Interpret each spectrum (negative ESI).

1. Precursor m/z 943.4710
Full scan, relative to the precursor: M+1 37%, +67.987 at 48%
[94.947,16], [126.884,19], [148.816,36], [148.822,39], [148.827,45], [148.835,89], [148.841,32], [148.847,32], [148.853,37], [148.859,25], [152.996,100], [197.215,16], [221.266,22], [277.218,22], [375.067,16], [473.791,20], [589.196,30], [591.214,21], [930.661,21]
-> Best ion formula, uncertain: C45H78NaO15P2-. Another ion of the same compound would help confirm this. Much of the strong signal is not assigned to this ion. RT = 452 s Energy setting: 30.

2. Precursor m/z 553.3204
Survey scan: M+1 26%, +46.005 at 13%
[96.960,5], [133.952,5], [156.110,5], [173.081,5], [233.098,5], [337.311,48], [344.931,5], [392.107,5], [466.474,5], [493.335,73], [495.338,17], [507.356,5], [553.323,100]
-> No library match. Candidate ion formulas, none certain: C30H49O7S- (55% of fragment height). RT = 469 s Energy setting: 30.

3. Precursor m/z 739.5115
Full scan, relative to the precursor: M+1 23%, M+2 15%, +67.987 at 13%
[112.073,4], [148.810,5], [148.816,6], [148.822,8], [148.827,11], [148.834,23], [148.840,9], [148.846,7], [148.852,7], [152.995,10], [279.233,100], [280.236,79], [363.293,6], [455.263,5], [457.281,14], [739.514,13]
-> Ion formula C41H73NO8P-; adduct and structure open. The selected precursor is its M+1 isotope peak. RT = 542 s Energy setting: 30.

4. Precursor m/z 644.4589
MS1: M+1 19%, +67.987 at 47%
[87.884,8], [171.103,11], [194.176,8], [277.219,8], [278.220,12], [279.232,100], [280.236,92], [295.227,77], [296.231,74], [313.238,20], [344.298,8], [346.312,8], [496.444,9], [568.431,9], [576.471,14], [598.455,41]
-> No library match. No confident formula. Mass differences fit CH2O2 to 598.455. RT = 571 s Energy setting: 30.

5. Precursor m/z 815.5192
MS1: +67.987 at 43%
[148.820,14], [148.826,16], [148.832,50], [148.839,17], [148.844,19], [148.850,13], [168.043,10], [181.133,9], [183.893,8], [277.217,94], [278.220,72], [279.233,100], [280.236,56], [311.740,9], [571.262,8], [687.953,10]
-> Best ion formula, uncertain: C44H78ClNO8P-. The selected precursor is its M+1 isotope peak. RT = 596 s Energy setting: 30.

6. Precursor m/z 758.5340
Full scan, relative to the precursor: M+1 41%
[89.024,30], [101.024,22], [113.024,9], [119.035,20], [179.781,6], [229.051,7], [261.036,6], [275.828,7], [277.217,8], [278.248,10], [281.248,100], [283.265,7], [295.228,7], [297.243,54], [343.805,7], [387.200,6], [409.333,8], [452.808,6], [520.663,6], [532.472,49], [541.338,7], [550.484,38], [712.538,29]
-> Best ion formula, uncertain: C41H77NO9P-. Class: Glycerophospholipids. RT = 599 s Energy setting: 30.
Peak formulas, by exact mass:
m/z 89.024 C3H5O3-
m/z 101.024 C4H5O3-
m/z 113.024 C5H5O3-
m/z 119.035 C4H7O4-
m/z 229.051 C13H9O4-
m/z 277.217 C18H29O2-
m/z 278.248 C18H32NO-
m/z 281.248 C18H33O2-
m/z 283.265 C18H35O2-
m/z 295.228 C18H31O3-
m/z 297.243 C18H33O3-
m/z 409.333 C25H45O4-
m/z 532.472 C34H62NO3-
m/z 550.484 C34H64NO4-

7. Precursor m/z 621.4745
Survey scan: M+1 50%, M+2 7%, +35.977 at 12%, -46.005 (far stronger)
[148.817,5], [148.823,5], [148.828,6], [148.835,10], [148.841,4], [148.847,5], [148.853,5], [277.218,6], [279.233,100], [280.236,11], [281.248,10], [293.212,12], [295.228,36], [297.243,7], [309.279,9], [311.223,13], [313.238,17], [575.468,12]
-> Best ion formula, uncertain: C37H65O7-. RT = 600 s Energy setting: 30.
Peak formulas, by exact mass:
m/z 277.218 C18H29O2-
m/z 279.233 C18H31O2-
m/z 281.248 C18H33O2-
m/z 293.212 C18H29O3-
m/z 295.228 C18H31O3-
m/z 297.243 C18H33O3-
m/z 309.279 C20H37O2-
m/z 311.223 C18H31O4-
m/z 313.238 C18H33O4-
m/z 575.468 C36H63O5- (loss of CH2O2)

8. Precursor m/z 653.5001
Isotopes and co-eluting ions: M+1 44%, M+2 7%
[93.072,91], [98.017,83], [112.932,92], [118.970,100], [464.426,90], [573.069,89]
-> Best ion formula, uncertain: C38H69O8-. Another ion of the same compound would help confirm this. Much of the strong signal is not assigned to this ion. RT = 601 s Energy setting: 30.

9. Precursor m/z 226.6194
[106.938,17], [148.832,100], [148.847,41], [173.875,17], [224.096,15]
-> Likely inorganic or metal-containing ion. RT = 625 s Energy setting: 30.

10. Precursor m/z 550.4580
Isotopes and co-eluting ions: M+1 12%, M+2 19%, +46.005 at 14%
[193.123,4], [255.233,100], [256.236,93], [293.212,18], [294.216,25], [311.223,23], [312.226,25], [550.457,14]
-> Ion formula C34H61O5-; adduct and structure open. The selected precursor is its M+1 isotope peak. RT = 630 s Energy setting: 30.

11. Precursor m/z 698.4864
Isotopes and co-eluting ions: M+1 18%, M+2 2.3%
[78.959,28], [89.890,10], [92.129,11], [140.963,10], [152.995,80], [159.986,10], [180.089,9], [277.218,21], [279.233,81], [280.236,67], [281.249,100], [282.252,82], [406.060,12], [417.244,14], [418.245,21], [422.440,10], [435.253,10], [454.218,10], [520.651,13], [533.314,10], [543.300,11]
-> Best ion formula, uncertain: C36H67F3NO8-. Another ion of the same compound would help confirm this. RT = 646 s Energy setting: 30.
Peak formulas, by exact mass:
m/z 159.986 C2HF3NO4-
m/z 180.089 C6H14NO5-
m/z 281.249 C18H33O2-
m/z 418.245 C20H36NO8-
m/z 454.218 C21H33F3O7-•

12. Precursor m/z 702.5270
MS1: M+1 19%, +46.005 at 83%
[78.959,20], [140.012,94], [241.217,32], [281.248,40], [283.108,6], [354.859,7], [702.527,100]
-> Best ion formula, uncertain: C42H73NO5P-. Another ion of the same compound would help confirm this. RT = 660 s Energy setting: 30.
Peak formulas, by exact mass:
m/z 78.959 O3P-
m/z 140.012 C2H7NO4P-
m/z 241.217 C15H29O2-
m/z 281.248 C18H33O2-
m/z 702.527 C42H73NO5P- precursor

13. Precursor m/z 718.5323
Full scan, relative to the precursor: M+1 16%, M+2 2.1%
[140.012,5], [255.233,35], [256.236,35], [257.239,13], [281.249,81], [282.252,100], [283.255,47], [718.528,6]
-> Best ion formula, uncertain: C39H75NO8P-. The selected precursor is its M+2 isotope peak. RT = 686 s Energy setting: 30.

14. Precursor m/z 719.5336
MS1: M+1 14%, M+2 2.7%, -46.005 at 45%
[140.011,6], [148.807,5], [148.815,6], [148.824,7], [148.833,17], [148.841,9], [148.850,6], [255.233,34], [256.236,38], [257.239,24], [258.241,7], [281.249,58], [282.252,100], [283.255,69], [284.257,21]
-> Best ion formula, uncertain: C38H76N2O8P-. Another ion of the same compound would help confirm this. RT = 689 s Energy setting: 30.
Peak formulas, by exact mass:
m/z 140.011 C2H7NO4P-
m/z 255.233 C16H31O2-
m/z 281.249 C18H33O2-

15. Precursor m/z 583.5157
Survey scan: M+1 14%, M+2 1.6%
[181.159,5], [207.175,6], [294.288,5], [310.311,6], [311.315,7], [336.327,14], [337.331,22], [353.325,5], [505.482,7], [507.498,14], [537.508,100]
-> Ion formula C35H68NO5-; adduct and structure open. The selected precursor is its M+1 isotope peak. RT = 698 s Energy setting: 30.

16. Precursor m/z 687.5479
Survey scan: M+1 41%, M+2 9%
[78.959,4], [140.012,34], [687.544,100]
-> Likely formula C38H77N2O6P ([M-H]-, ion C38H76N2O6P-). Class: Organic phosphoric acids and derivatives. RT = 698 s Energy setting: 30.
Peak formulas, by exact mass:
m/z 78.959 O3P-
m/z 140.012 C2H7NO4P-
m/z 687.544 C38H76N2O6P- precursor

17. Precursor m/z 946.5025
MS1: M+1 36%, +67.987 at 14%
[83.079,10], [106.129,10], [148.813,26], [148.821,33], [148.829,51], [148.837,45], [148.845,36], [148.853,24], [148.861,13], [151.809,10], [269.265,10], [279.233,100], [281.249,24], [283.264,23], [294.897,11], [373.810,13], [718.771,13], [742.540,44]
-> Best ion formula, uncertain: C46H76NO19-. Much of the strong signal is not assigned to this ion. RT = 707 s Energy setting: 30.

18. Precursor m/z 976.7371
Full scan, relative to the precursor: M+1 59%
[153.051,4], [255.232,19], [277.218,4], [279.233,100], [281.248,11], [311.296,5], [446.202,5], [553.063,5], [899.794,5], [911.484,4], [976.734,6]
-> Best ion formula, uncertain: C57H103NO9P-. RT = 763 s Energy setting: 30.
Peak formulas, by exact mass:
m/z 255.232 C16H31O2-
m/z 277.218 C18H29O2-
m/z 279.233 C18H31O2-
m/z 281.248 C18H33O2-
m/z 311.296 C20H39O2-
m/z 976.734 C57H103NO9P- precursor

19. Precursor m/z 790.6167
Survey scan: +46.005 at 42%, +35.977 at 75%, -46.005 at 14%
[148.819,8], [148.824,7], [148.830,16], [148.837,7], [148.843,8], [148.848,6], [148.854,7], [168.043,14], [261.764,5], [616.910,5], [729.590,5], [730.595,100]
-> Best ion formula, uncertain: C43H86N2O8P-. The selected precursor is its M+1 isotope peak. RT = 767 s Energy setting: 30.

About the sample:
Species: Helicoverpa armigera
MS platform: Thermo Fusion Tribrid Orbitrap
Material: whole larvae
Medium: artificial diet
Method: negative mode
Time: early response (0.5-6 h)
Treatment: artificial diet (control)
Run details: sample source: Early
Project: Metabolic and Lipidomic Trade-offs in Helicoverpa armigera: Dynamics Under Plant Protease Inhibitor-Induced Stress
